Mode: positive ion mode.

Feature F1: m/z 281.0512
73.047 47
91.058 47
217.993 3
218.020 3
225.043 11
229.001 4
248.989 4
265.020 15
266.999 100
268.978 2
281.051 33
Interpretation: Reads as siloxane background ion. (p = 0.95). tR 868 s.

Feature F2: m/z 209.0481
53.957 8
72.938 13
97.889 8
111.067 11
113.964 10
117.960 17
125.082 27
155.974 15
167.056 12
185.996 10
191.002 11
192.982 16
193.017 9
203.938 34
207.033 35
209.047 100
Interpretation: Small ions: 111.067 C4H7N4+. tR 869 s.

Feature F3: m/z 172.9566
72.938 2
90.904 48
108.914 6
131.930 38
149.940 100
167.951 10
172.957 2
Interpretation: Reads as inorganic or metal-containing ion. (p = 0.80). tR 870 s.

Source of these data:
Source given for the study: environmental samples
MS platform: Q Exactive
Preparation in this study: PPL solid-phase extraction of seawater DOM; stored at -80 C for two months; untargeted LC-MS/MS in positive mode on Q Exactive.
Method: LC-MS/MS positive mode, Q Exactive
Setting: shipboard incubation experiment
Material: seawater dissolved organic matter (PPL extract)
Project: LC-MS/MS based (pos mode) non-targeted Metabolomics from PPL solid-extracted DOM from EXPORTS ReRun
